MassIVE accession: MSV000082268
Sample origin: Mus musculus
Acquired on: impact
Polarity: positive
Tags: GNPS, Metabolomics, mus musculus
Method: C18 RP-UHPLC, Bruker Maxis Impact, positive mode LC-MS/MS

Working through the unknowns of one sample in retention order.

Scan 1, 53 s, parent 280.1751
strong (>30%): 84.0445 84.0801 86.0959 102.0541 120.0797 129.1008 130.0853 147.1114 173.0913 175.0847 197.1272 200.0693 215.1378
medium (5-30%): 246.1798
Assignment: Fragments with one fitting formula: 102.0541 C4H8NO2+, 86.0959 C5H12N+, 84.0801 C5H10N+, 84.0445 C4H6NO+. Possible markers: 86.0959 (leucine or isoleucine immonium), 84.0801 (lysine or pipecolate immonium), 84.0445 (glutamate or glutamine fragment).

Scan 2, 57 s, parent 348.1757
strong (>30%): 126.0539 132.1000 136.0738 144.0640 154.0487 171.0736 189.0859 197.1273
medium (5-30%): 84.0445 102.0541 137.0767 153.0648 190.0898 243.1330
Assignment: Tentatively Ser-Glu-Ile, CCC(C)C(NC(=O)C(CCC(=O)O)NC(=O)C(N)CO)C(=O)O or a related isomer (C14H25N3O7, [M+H]+). Estimated probability 0.51.
Ranked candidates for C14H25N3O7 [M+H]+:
  Ser-Glu-Leu, CC(C)CC(NC(=O)C(CCC(=O)O)NC(=O)C(N)CO)C(=O)O: 0.12
  Ser-Glu-Ile, CCC(C)C(NC(=O)C(CCC(=O)O)NC(=O)C(N)CO)C(=O)O: 0.10
  none of these: 0.78
Fragment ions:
  84.0445 C4H6NO+
  102.0541 C4H8NO2+
  126.0539 C6H8NO2+
  132.1000 C6H14NO2+
  136.0738 C8H10NO+
  144.0640 C6H10NO3+
  153.0648 C7H9N2O2+
  154.0487 C7H8NO3+
  189.0859 C7H13N2O4+
  197.1273 C10H17N2O2+
  243.1330 C11H19N2O4+

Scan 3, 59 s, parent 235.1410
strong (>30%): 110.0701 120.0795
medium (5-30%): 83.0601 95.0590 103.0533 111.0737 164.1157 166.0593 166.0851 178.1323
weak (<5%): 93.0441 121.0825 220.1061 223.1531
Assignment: Fragments with one fitting formula: 83.0601 C4H7N2+.

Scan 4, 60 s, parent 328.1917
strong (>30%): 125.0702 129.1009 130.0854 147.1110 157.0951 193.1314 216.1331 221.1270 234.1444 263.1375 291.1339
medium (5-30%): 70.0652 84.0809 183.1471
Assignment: Fragments with one fitting formula: 147.1110 C6H15N2O2+, 84.0809 C5H10N+, 70.0652 C4H8N+. Possible markers: 84.0809 (lysine or pipecolate immonium), 70.0652 (proline immonium).

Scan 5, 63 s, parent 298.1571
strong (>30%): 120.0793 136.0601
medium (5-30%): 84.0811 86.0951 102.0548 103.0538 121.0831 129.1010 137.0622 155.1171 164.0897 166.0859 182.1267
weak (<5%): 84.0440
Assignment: Fragments with one fitting formula: 155.1171 C8H15N2O+, 103.0538 C8H7+, 102.0548 C4H8NO2+, 86.0951 C5H12N+, 84.0811 C5H10N+. Possible markers: 84.0811 (lysine or pipecolate immonium).

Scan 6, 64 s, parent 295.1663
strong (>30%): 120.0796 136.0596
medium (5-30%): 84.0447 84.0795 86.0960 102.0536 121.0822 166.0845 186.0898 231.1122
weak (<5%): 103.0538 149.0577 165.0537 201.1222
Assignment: C15H23N2O4+; most likely C15H22N2O4 as [M+H]+. No structure assigned. Likely class: Carboxylic acids and derivatives. Estimated probability 0.80.
Ranked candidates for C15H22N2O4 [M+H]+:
  H-Leu-Tyr-OH, CC(C)CC(N)C(=O)NC(Cc1ccc(O)cc1)C(=O)O: 0.12
  Ile-Tyr, CCC(C)C(N)C(=O)NC(Cc1ccc(O)cc1)C(=O)O: 0.03
  none of these: 0.85
Fragment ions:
  84.0447 C4H6NO+
  84.0795 C5H10N+
  86.0960 C5H12N+
  102.0536 C4H8NO2+
  136.0596 C4H10NO4+
  165.0537 C9H9O3+
  166.0845 C9H12NO2+
  186.0898 C12H12NO+
  231.1122 C13H15N2O2+ loss of C2H8O2

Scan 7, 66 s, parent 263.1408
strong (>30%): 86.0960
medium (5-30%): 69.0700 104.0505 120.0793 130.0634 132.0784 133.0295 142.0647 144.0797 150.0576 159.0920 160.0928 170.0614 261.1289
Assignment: Tentatively Leu-met, CSCCC(NC(=O)C(N)CC(C)C)C(=O)O or a related isomer (C11H22N2O3S, [M+H]+). Likely class: Carboxylic acids and derivatives. Estimated probability 0.51.
Fragment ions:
  69.0700 C5H9+
  86.0960 C5H12N+
  130.0634 C9H8N+
  133.0295 C5H9O2S+
  142.0647 C10H8N+
  144.0797 C10H10N+
  150.0576 C5H12NO2S+
  170.0614 C8H12NOS+ loss of C3H11NO2

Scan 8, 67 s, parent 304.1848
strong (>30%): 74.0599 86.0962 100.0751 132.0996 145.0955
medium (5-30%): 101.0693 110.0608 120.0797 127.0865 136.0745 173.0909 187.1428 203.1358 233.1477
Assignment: C13H26N3O5+; most likely C13H25N3O5 as [M+H]+. No structure assigned. This scan alone may not settle the call. Estimated probability 0.85.
Ranked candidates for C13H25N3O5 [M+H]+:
  Ala-Thr-Leu, CC(C)CC(NC(=O)C(NC(=O)C(C)N)C(C)O)C(=O)O: 0.14
  Ala-Thr-Ile, CCC(C)C(NC(=O)C(NC(=O)C(C)N)C(C)O)C(=O)O: 0.05
  none of these: 0.81
Fragment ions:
  74.0599 C3H8NO+
  86.0962 C5H12N+
  100.0751 C5H10NO+
  101.0693 C4H9N2O+
  127.0865 C6H11N2O+
  136.0745 C8H10NO+
  145.0955 C6H13N2O2+
  173.0909 C7H13N2O3+
  187.1428 C9H19N2O2+
  203.1358 C9H19N2O3+
  233.1477 C10H21N2O4+ loss of C3H5NO

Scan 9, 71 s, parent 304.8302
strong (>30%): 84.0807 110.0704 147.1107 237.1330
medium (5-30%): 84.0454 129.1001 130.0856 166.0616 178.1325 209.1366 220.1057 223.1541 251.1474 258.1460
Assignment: Fragments with one fitting formula: 84.0807 C5H10N+. Possible markers: 84.0807 (lysine or pipecolate immonium).

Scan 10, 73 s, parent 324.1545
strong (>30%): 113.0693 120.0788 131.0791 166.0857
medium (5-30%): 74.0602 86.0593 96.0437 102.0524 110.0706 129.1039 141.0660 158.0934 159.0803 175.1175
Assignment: Likely Gly-Thr-Phe, CC(O)C(NC(=O)CN)C(=O)NC(Cc1ccccc1)C(=O)O or a close isomer (C15H21N3O5, [M+H]+). Likely class: Carboxylic acids and derivatives. Estimated probability 0.74.
Ranked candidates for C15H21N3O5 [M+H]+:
  Gly-Thr-Phe, CC(O)C(NC(=O)CN)C(=O)NC(Cc1ccccc1)C(=O)O: 0.74
  none of these: 0.26
Fragment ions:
  74.0602 C3H8NO+
  86.0593 C4H8NO+
  96.0437 C5H6NO+
  110.0706 C5H8N3+
  113.0693 C5H9N2O+
  159.0803 C11H11O+
  166.0857 C9H12NO2+

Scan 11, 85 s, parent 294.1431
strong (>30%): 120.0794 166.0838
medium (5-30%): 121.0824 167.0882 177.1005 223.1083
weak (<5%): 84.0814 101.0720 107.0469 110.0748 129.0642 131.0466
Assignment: Likely Ala-Gly-Phe, CC(N)C(=O)NCC(=O)NC(Cc1ccccc1)C(=O)O or a close isomer (C14H19N3O4, [M+H]+). Likely class: Polypeptides. Estimated probability 0.74.
Ranked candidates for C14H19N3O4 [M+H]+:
  Ala-Gly-Phe, CC(N)C(=O)NCC(=O)NC(Cc1ccccc1)C(=O)O: 0.74
  none of these: 0.26
Fragment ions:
  129.0642 C5H9N2O2+
  166.0838 C9H12NO2+
  177.1005 C10H13N2O+
  223.1083 C14H13N3+•

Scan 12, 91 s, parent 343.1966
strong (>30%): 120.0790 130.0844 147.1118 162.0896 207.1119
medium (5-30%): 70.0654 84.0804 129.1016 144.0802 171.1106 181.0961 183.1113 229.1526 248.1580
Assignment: C15H27N4O5+; most likely C15H26N4O5 as [M+H]+. No structure assigned. This scan alone may not settle the call. Estimated probability 0.90.
Fragment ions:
  70.0654 C4H8N+
  84.0804 C5H10N+
  129.1016 C6H13N2O+
  130.0844 C6H12NO2+
  144.0802 C10H10N+
  147.1118 C6H15N2O2+
  162.0896 C10H12NO+
  171.1106 C8H15N2O2+
  181.0961 C9H13N2O2+
  183.1113 C9H15N2O2+
  207.1119 C11H15N2O2+
  229.1526 C11H21N2O3+
  248.1580 C10H22N3O4+ loss of C5H5NO

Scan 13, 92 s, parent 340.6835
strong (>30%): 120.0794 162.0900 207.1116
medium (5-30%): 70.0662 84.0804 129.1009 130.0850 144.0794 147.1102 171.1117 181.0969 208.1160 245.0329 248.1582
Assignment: Fragments with one fitting formula: 84.0804 C5H10N+.

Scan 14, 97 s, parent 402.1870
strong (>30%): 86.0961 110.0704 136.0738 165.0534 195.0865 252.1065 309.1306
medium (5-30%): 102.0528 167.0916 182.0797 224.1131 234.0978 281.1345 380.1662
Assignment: Formula candidates: C17H28N3O8+ 0.11. Fragments with one fitting formula: 86.0961 C5H12N+. Possible markers: 86.0961 (leucine or isoleucine immonium).

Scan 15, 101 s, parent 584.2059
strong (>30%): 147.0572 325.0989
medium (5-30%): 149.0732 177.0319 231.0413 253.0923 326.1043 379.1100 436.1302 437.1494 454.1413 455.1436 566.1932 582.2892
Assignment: Tentative composition C21H38N5O10S2+. Estimated probability 0.52.
Fragment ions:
  147.0572 C5H11N2OS+
  149.0732 C5H13N2OS+
  566.1932 C21H36N5O9S2+ loss of H2O

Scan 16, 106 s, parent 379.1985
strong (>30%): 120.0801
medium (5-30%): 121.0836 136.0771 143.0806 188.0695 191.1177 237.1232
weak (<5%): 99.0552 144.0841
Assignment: Tentative composition C18H27N4O5+. Another ion of the same compound would help confirm this. Estimated probability 0.68.
Fragment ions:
  99.0552 C4H7N2O+
  143.0806 C6H11N2O2+
  188.0695 C11H10NO2+
  191.1177 C11H15N2O+
  237.1232 C12H17N2O3+

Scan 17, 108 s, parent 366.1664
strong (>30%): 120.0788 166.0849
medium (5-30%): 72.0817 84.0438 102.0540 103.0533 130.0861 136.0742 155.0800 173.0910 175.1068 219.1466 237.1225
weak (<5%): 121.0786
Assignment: Tentatively Glu-Ala-Phe, CC(NC(=O)C(N)CCC(=O)O)C(=O)NC(Cc1ccccc1)C(=O)O or a related isomer (C17H23N3O6, [M+H]+). Estimated probability 0.61.
Ranked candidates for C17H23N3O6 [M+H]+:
  Glu-Ala-Phe, CC(NC(=O)C(N)CCC(=O)O)C(=O)NC(Cc1ccccc1)C(=O)O: 0.61
  none of these: 0.39
Fragment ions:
  84.0438 C4H6NO+
  102.0540 C4H8NO2+
  103.0533 C8H7+
  130.0861 C6H12NO2+
  136.0742 C8H10NO+
  155.0800 C7H11N2O2+
  166.0849 C9H12NO2+
  173.0910 C7H13N2O3+
  175.1068 C7H15N2O3+
  219.1466 C13H19N2O+
  237.1225 C12H17N2O3+

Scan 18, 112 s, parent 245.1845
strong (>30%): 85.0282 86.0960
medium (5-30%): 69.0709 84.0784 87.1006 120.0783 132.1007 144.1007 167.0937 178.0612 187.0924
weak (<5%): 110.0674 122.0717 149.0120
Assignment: Tentatively Leucylleucine, CC(C)CC(N)C(=O)NC(CC(C)C)C(=O)O or a related isomer (C12H24N2O3, [M+H]+). Likely class: Carboxylic acids and derivatives. Estimated probability 0.53.
Ranked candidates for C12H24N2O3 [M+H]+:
  Leucylleucine, CC(C)CC(N)C(=O)NC(CC(C)C)C(=O)O: 0.53
  H-Leu-Ile-OH, CCC(C)C(NC(=O)C(N)CC(C)C)C(=O)O: 0.05
  H-Ile-Leu-OH, CCC(C)C(N)C(=O)NC(CC(C)C)C(=O)O: 0.04
  Isoleucylisoleucine, CCC(C)C(N)C(=O)NC(C(=O)O)C(C)CC: 0.03
  none of these: 0.35
Fragment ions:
  85.0282 C4H5O2+
  86.0960 C5H12N+
  132.1007 C6H14NO2+
  144.1007 C7H14NO2+

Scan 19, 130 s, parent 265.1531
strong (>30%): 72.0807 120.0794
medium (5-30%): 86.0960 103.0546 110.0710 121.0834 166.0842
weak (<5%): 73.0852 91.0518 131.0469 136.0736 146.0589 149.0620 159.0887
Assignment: C14H21N2O3+; most likely C14H20N2O3 as [M+H]+. No structure assigned. Likely class: Carboxylic acids and derivatives. Estimated probability 0.99.
Ranked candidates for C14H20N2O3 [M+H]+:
  Valylphenylalanine, CC(C)C(N)C(=O)NC(Cc1ccccc1)C(=O)O: 0.10
  none of these: 0.90
Fragment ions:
  72.0807 C4H10N+
  86.0960 C5H12N+
  103.0546 C8H7+
  166.0842 C9H12NO2+ loss of C5H9NO

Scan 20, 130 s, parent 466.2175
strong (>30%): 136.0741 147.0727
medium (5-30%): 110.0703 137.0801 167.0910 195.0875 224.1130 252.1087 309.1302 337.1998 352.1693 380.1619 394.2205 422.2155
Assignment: No confident match or formula.

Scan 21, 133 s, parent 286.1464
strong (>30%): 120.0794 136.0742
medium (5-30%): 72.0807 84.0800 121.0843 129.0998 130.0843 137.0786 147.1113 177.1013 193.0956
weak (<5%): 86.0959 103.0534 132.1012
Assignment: Formula candidates: C14H24NO3S+ 0.52. The first would be C14H23NO3S as [M+H]+. If C14H24NO3S+: fragment formulas: 136.0742 C8H10NO+, 132.1012 C6H14NO2+, 130.0843 C6H12NO2+, 103.0534 C8H7+, 86.0959 C5H12N+, 84.0800 C5H10N+, 72.0807 C4H10N+.

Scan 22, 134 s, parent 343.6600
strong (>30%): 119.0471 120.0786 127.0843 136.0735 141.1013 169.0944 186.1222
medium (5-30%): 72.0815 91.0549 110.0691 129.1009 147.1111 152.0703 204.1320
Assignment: Unknown.

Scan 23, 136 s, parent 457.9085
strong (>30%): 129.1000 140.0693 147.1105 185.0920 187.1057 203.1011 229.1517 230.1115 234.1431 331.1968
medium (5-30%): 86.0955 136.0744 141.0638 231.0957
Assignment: Fragments with one fitting formula: 147.1105 C6H15N2O2+, 86.0955 C5H12N+. Possible markers: 86.0955 (leucine or isoleucine immonium).

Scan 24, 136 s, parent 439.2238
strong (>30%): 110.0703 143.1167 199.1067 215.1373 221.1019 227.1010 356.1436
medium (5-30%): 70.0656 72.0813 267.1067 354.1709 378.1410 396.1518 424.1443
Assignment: Fragments with one fitting formula: 72.0813 C4H10N+, 70.0656 C4H8N+. Possible markers: 70.0656 (proline immonium).

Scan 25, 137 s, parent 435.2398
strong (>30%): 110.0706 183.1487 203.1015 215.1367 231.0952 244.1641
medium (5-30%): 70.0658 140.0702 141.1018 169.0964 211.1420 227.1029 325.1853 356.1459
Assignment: Probably not a sample metabolite as such: magnesium adduct ion, MgC15H38N3O8Na+. Estimated probability 0.59.

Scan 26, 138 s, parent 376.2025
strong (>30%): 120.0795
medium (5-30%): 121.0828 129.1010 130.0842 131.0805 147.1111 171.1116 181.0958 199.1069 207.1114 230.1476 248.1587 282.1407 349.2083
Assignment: Fragments with one fitting formula: 147.1111 C6H15N2O2+.

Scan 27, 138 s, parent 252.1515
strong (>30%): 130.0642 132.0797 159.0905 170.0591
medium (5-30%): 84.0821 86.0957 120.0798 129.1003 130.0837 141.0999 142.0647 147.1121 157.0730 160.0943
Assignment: Fragments with one fitting formula: 132.0797 C9H10N+, 86.0957 C5H12N+. Possible markers: 86.0957 (leucine or isoleucine immonium).

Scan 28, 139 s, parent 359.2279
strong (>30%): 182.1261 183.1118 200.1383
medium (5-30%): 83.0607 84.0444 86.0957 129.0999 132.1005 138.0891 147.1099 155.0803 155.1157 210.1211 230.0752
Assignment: Tentatively Gln-Val-Leu, CC(C)CC(NC(=O)C(NC(=O)C(N)CCC(N)=O)C(C)C)C(=O)O or a related isomer (C16H30N4O5, [M+H]+). Estimated probability 0.52.
Ranked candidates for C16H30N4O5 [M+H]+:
  Gln-Val-Leu, CC(C)CC(NC(=O)C(NC(=O)C(N)CCC(N)=O)C(C)C)C(=O)O: 0.37
  Gln-Val-Ile, CCC(C)C(NC(=O)C(NC(=O)C(N)CCC(N)=O)C(C)C)C(=O)O: 0.11
  none of these: 0.52
Fragment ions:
  83.0607 C4H7N2+
  84.0444 C4H6NO+
  86.0957 C5H12N+
  132.1005 C6H14NO2+
  155.0803 C7H11N2O2+
  155.1157 C8H15N2O+
  182.1261 C9H16N3O+
  183.1118 C9H15N2O2+
  200.1383 C9H18N3O2+
  210.1211 C10H16N3O2+
  230.0752 C8H12N3O5+

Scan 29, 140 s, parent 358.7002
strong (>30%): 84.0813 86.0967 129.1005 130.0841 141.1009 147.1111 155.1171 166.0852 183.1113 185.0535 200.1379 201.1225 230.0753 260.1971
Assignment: Fragments with one fitting formula: 155.1171 C8H15N2O+, 147.1111 C6H15N2O2+, 86.0967 C5H12N+. Possible markers: 86.0967 (leucine or isoleucine immonium).
